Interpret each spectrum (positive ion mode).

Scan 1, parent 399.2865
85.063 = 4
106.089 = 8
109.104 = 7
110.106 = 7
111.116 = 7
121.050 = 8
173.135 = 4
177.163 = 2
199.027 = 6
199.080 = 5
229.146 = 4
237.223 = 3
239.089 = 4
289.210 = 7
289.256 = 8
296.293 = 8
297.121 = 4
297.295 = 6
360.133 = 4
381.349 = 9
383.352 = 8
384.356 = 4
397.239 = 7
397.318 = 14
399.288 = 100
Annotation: Ion formula probably C24H40NaO3+. Another ion of the same compound would help confirm this. It comes off at 7.9 min.

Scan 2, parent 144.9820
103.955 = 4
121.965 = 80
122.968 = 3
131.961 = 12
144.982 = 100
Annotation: Likely inorganic or metal-containing ion. It comes off at 7.9 min.

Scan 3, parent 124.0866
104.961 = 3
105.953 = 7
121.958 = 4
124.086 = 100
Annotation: Ion formula probably C6H10N3+. It comes off at 8.0 min.

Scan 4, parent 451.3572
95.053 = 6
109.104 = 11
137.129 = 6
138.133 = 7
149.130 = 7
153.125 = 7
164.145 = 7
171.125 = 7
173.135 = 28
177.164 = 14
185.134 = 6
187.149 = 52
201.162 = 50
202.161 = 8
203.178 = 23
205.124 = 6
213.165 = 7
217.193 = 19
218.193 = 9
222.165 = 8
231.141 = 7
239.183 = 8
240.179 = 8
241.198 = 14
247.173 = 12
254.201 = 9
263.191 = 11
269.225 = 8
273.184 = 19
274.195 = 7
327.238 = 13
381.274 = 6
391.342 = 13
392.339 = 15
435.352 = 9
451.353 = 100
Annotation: Ion formula probably C31H47O2+. It comes off at 8.1 min.

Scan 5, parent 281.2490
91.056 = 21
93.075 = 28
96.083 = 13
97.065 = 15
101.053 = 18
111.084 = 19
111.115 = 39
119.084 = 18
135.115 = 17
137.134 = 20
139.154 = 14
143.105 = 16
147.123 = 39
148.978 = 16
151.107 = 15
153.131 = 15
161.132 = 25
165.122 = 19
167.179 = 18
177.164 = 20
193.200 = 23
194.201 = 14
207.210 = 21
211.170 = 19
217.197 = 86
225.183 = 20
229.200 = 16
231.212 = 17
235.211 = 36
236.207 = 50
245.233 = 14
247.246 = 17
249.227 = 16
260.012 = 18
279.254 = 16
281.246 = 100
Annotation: The ion is C18H33O2+. A better scan would help confirm this. Much of the strong signal is not assigned to this ion. It comes off at 8.0 min.

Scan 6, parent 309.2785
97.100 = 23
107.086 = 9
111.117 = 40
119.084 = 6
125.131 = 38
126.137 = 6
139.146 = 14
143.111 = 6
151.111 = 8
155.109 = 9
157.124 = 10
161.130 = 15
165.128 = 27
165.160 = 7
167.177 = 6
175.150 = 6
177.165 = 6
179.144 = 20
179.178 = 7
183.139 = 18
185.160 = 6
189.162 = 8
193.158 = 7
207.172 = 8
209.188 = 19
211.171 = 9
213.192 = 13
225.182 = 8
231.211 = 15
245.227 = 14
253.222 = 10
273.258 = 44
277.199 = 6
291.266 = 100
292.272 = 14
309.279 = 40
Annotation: A weak lead: FA 20:2, C20H36O2, [M+H]+. It comes off at 8.0 min.
Peaks: 107.086 C8H11+; 111.117 C8H15+; 119.084 C9H11+; 125.131 C9H17+; 151.111 C10H15O+; 165.128 C11H17O+; 179.144 C12H19O+; 193.158 C13H21O+; 207.172 C14H23O+; 209.188 C14H25O+; 231.211 C17H27+; 245.227 C18H29+; 273.258 C20H33+; 291.266 C20H35O+; 309.279 precursor

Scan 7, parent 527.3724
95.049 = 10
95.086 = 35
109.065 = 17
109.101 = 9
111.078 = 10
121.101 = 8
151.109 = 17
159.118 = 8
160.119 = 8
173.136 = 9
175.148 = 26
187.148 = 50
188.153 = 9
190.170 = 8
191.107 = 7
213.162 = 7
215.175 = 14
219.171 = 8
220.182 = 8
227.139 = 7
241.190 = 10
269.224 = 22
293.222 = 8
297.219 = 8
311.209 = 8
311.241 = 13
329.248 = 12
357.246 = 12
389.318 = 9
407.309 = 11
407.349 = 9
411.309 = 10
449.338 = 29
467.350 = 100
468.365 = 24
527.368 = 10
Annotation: Ion formula probably C33H51O5+. It comes off at 8.0 min.
Peaks: 95.049 C6H7O+; 95.086 C7H11+; 109.065 C7H9O+; 109.101 C8H13+; 121.101 C9H13+; 175.148 C13H19+; 187.148 C14H19+; 191.107 C12H15O2+; 213.162 C16H21+; 297.219 C21H29O+; 329.248 C22H33O2+; 389.318 C29H41+; 407.349 C26H47O3+; 411.309 C24H43O5+; 449.338 C31H45O2+; 467.350 C31H47O3+; 527.368 precursor

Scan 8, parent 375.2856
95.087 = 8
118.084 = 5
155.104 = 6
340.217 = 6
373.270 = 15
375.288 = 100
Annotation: Ion formula probably C24H39O3+. A better scan would help confirm this. It comes off at 8.0 min.

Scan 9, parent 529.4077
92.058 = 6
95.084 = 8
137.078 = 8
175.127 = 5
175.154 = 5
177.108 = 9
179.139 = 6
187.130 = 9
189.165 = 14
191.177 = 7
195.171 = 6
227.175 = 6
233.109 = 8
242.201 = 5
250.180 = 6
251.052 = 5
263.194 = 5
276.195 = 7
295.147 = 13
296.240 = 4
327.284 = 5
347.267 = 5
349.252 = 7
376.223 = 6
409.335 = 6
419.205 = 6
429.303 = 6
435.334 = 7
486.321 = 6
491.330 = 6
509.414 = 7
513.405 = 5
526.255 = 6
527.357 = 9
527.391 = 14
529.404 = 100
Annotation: Ion formula probably C28H58NaO7+. Another ion of the same compound would help confirm this. It comes off at 8.0 min.

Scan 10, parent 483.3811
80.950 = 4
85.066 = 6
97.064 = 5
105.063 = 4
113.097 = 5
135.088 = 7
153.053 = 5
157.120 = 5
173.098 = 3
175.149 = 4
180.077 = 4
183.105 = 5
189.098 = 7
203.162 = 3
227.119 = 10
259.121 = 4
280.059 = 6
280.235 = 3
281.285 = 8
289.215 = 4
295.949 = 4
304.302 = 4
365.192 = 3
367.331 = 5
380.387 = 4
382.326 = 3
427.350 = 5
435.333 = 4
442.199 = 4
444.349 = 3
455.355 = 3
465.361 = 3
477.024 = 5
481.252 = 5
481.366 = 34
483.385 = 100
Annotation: Low-mass fragments fit 113.097 C7H13O+, 85.066 C5H9O+. No formula scored well. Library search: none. It comes off at 7.9 min.

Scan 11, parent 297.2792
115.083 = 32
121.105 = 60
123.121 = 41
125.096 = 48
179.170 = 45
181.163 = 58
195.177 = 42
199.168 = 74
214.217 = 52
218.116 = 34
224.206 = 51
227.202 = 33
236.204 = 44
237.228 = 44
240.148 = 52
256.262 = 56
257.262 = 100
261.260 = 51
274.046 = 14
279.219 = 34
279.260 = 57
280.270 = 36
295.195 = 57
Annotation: The ion is C19H37O2+. A better scan would help confirm this. Much of the strong signal is not assigned to this ion. It comes off at 8.0 min.

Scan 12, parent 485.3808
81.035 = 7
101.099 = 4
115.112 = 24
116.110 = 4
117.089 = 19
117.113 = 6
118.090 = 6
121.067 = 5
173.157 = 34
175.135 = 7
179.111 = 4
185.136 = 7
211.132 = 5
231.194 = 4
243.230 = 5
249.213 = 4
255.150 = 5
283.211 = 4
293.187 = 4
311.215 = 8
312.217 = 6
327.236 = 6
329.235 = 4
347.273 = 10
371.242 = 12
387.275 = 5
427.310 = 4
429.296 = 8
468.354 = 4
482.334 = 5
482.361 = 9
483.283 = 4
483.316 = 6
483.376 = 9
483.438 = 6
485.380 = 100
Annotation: The ion is C26H54NaO6+. Another ion of the same compound would help confirm this. It comes off at 8.1 min.

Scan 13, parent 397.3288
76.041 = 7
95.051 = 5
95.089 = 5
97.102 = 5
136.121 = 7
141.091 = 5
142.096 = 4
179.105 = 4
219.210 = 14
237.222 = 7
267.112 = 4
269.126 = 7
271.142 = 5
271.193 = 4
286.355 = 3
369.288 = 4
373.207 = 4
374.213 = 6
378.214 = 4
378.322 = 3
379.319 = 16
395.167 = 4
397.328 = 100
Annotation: Ion formula probably C24H45O4+. A better scan would help confirm this. It comes off at 8.1 min.

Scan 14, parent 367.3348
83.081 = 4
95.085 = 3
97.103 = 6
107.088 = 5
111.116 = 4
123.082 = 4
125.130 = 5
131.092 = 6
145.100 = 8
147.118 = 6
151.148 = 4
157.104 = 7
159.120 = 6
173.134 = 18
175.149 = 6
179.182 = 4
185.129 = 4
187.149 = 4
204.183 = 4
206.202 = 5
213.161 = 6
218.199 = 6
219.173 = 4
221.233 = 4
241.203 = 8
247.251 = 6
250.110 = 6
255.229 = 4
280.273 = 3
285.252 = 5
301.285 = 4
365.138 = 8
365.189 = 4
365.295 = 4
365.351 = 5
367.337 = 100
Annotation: Ion formula probably C27H43+. A better scan would help confirm this. It comes off at 8.0 min.

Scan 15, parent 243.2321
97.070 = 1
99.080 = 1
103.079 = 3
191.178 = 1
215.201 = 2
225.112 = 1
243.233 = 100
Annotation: C15H31O2+; most likely C15H30O2 as [M+H]+. No structure assigned. It comes off at 8.0 min.

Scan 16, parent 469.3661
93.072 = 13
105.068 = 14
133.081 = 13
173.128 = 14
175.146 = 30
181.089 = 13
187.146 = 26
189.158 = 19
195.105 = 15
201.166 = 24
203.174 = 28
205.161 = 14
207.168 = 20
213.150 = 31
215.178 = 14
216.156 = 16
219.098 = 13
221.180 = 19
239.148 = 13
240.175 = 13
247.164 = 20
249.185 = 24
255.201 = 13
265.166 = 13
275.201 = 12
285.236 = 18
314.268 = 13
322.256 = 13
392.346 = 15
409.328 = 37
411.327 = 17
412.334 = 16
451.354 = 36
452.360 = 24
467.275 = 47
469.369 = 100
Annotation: Ion formula probably C31H49O3+. Much of the strong signal is not assigned to this ion. It comes off at 8.0 min.

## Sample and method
Species: Homo sapiens
MS platform: maXis
Study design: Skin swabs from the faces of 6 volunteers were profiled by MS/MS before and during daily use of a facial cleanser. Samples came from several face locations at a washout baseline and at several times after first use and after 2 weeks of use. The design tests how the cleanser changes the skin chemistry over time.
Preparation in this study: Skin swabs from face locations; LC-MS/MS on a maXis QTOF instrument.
Run details: material: facial skin swab; treatment: Colgate facial cleanser; time: day 14, 0 hours after use
Data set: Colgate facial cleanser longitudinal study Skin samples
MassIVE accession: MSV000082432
